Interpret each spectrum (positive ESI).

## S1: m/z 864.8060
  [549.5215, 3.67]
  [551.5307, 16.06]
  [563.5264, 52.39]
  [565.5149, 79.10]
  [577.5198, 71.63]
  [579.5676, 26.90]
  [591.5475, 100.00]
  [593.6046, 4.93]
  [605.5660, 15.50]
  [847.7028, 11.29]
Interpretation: Composition C54H106NO6+; not identified further. Observed at 1713 s.

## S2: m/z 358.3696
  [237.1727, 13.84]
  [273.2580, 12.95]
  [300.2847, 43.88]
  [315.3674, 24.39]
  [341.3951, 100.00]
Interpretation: Composition C22H48NO2+; not identified further. Observed at 1713 s.

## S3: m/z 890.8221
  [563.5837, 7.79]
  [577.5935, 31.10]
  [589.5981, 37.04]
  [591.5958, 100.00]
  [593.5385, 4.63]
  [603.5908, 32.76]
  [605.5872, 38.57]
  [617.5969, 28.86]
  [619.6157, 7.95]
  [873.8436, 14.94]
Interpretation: Ion formula probably C56H108NO6+. Observed at 1714 s.

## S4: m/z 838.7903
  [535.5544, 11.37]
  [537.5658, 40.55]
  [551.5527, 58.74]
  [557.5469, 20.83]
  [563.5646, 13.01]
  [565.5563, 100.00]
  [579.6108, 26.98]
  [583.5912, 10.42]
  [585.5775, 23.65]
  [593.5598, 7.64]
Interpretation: Composition C52H104NO6+; not identified further. Observed at 1715 s.

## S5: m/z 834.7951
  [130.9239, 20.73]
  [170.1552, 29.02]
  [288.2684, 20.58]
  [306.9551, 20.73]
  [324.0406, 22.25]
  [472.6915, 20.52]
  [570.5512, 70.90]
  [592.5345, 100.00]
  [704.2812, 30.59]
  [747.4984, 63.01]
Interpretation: Ion formula probably C53H104NO5+. Observed at 1716 s.

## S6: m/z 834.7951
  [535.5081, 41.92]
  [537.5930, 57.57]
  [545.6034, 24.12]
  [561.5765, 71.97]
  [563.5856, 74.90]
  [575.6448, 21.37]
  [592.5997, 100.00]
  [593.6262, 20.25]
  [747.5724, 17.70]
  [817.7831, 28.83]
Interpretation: Ion formula probably C53H104NO5+. Observed at 1717 s.

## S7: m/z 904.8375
  [549.5219, 2.08]
  [577.5852, 48.68]
  [603.6060, 37.99]
  [605.6273, 100.00] (C41H81O2+)
  [631.6421, 35.72] (C43H83O2+)
  [633.7509, 2.29]
  [887.8834, 25.49]
Interpretation: C57H110NO6+; most likely C57H106O6 as [M+NH4]+. No structure assigned. Likely class: Glycerolipids. A better scan would help confirm this. Confidence 0.93. Observed at 1718 s.

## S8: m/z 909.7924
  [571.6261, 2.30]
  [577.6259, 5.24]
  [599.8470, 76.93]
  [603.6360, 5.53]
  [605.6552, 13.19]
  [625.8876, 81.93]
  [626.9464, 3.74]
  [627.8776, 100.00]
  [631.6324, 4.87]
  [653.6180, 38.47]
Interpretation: Composition C57H106NaO6+; not identified further. A better scan would help confirm this. Much of the strong signal is not assigned to this ion. Observed at 1719 s.

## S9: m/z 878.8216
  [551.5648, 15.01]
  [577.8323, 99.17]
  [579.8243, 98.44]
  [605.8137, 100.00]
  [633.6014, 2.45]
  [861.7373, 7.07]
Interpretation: Ion formula probably C55H108NO6+. A better scan would help confirm this. Observed at 1720 s.

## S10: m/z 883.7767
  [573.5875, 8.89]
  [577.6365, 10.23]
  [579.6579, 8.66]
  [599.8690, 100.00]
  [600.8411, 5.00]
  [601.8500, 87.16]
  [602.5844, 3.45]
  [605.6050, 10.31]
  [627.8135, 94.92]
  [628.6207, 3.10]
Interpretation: Composition C55H104NaO6+; not identified further. A better scan would help confirm this. Much of the strong signal is not assigned to this ion. Observed at 1721 s.

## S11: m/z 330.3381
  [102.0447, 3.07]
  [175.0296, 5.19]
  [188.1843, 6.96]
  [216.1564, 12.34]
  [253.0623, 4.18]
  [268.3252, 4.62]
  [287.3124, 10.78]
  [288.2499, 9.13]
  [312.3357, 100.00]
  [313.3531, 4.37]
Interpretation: Ion formula probably C20H44NO2+. Much of the strong signal is not assigned to this ion. Observed at 1722 s.

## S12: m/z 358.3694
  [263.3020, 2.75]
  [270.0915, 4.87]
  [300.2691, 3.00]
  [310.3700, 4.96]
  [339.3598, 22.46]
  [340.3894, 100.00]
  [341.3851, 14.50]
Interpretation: Ion formula probably C22H48NO2+. Much of the strong signal is not assigned to this ion. Observed at 1723 s.

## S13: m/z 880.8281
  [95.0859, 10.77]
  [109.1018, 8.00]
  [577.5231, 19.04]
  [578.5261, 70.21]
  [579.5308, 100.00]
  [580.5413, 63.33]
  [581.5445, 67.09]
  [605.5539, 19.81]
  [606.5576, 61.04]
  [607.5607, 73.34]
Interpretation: Composition C55H108NO6+; not identified further. What was isolated is the M+2 isotope of that ion. Observed at 1723 s.

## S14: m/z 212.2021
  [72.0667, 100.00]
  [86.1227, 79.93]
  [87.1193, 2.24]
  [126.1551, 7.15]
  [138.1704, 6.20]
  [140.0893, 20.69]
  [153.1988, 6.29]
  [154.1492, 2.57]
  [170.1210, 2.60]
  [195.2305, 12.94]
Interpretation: Ion formula probably C13H26NO+. A better scan would help confirm this. Much of the strong signal is not assigned to this ion. Observed at 1727 s.

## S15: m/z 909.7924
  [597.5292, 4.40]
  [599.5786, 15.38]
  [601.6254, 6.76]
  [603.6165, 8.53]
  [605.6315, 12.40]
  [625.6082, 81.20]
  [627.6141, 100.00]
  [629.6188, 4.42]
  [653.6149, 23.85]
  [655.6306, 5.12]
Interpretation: Composition C57H106NaO6+; not identified further. A better scan would help confirm this. Observed at 1728 s.

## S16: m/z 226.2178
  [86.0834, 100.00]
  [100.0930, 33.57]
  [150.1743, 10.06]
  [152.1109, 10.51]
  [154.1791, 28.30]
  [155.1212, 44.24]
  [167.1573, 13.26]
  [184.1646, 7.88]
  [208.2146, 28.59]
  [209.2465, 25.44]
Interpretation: Ion formula probably C14H28NO+. A better scan would help confirm this. Much of the strong signal is not assigned to this ion. Observed at 1729 s.

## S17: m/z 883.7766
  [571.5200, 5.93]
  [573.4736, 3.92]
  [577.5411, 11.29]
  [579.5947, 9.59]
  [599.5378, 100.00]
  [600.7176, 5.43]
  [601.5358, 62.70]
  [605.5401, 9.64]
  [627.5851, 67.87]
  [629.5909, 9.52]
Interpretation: Composition C55H104NaO6+; not identified further. A better scan would help confirm this. Observed at 1731 s.

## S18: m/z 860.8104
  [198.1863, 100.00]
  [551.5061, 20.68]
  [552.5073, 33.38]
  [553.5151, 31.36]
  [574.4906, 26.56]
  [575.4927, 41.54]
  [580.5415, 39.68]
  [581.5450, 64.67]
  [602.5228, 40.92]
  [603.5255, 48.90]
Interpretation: Ion formula probably C55H106NO5+. Observed at 1731 s.

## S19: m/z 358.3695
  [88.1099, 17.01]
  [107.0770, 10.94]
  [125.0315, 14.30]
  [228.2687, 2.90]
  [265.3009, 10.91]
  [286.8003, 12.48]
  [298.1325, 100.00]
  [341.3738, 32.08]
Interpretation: Ion formula probably C22H48NO2+. Observed at 1733 s.

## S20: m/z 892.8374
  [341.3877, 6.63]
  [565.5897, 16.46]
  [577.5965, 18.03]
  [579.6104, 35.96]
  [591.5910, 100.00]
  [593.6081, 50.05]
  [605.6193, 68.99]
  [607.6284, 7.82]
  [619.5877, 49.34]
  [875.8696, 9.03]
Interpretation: Composition C56H110NO6+; not identified further. A better scan would help confirm this. Observed at 1735 s.

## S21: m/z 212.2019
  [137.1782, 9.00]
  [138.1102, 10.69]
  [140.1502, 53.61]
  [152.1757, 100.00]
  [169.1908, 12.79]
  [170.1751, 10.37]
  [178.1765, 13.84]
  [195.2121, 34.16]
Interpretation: Ion formula probably C13H26NO+. Much of the strong signal is not assigned to this ion. Observed at 1737 s.

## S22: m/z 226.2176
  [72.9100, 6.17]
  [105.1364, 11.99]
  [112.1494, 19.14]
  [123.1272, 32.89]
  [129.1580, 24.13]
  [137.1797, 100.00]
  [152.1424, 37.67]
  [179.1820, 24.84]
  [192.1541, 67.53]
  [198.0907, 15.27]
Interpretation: Ion formula probably C14H28NO+. A better scan would help confirm this. Much of the strong signal is not assigned to this ion. Observed at 1738 s.

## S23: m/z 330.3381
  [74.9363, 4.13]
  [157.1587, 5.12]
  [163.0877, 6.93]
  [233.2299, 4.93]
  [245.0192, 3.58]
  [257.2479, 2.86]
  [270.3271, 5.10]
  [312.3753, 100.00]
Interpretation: Composition C20H44NO2+; not identified further. Much of the strong signal is not assigned to this ion. Observed at 1741 s.

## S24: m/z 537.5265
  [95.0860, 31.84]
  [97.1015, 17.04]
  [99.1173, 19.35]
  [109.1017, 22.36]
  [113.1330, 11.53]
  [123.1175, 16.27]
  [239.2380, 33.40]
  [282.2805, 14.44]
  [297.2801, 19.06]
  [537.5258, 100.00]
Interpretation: Ranked ion formulas (unconfirmed): C35H69O3+ (76% of fragment height). The first would be C35H68O3 as [M+H]+. Under C35H69O3+: fragment formulas: 297.2801 C19H37O2+, 239.2380 C16H31O+, 123.1175 C9H15+, 113.1330 C8H17+, 109.1017 C8H13+, 99.1173 C7H15+, 97.1015 C7H13+, 95.0860 C7H11+. Observed at 1741 s.

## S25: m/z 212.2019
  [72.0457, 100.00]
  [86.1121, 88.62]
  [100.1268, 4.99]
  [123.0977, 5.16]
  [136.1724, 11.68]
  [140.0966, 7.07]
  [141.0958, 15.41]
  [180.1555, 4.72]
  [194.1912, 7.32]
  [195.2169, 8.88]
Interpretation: C13H26NO+; most likely C13H25NO as [M+H]+. No structure assigned. Much of the strong signal is not assigned to this ion. Observed at 1746 s.

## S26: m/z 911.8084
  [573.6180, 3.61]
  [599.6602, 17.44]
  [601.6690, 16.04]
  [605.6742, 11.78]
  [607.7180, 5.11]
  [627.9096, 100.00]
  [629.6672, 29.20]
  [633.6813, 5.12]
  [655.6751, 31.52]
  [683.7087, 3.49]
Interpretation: Composition C57H108NaO6+; not identified further. A better scan would help confirm this. Observed at 1748 s.

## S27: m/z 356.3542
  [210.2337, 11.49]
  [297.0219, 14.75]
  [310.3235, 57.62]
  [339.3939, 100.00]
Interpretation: Composition C22H46NO2+; not identified further. Much of the strong signal is not assigned to this ion. Observed at 1749 s.

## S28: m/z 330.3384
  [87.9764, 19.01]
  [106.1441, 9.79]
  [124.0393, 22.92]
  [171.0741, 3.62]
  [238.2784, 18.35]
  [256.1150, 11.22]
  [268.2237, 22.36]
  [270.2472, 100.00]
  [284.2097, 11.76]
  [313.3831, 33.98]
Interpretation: Ion formula probably C20H44NO2+. Much of the strong signal is not assigned to this ion. Observed at 1749 s.

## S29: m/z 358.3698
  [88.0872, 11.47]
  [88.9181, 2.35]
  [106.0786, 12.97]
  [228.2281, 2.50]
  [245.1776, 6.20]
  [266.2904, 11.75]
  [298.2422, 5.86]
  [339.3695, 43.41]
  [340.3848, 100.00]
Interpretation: Ion formula probably C22H48NO2+. A better scan would help confirm this. Observed at 1750 s.

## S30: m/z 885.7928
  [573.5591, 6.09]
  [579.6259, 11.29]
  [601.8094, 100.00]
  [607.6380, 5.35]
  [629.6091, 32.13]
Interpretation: Composition C55H106NaO6+; not identified further. A better scan would help confirm this. Much of the strong signal is not assigned to this ion. Observed at 1751 s.

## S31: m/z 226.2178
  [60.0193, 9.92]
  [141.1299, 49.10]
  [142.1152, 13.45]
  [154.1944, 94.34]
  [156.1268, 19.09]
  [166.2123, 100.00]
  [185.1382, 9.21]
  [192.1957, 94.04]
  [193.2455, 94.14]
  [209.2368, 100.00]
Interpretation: Ion formula probably C14H28NO+. A better scan would help confirm this. Much of the strong signal is not assigned to this ion. Observed at 1752 s.

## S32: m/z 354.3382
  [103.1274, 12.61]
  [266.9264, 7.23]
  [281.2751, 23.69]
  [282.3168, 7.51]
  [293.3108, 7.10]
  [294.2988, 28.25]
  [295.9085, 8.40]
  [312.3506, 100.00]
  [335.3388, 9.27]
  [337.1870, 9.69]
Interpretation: Ion formula probably C22H44NO2+. Much of the strong signal is not assigned to this ion. Observed at 1754 s.

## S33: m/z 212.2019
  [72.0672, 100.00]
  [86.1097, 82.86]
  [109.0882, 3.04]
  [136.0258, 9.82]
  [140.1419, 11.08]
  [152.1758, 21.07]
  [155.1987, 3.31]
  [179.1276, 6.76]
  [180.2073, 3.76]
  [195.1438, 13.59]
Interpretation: Ion formula probably C13H26NO+. Much of the strong signal is not assigned to this ion. Observed at 1756 s.

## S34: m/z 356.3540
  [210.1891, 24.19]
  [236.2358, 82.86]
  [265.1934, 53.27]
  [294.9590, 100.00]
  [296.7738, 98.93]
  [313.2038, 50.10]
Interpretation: Composition C22H46NO2+; not identified further. Much of the strong signal is not assigned to this ion. Observed at 1758 s.

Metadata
Source: Homo sapiens
Mass spectrometer: LTQ Orbitrap Velos
This injection: treatment: viral protein NSP6 plasmid; material: cells; strain: HEK293T; time: 48 h
Study: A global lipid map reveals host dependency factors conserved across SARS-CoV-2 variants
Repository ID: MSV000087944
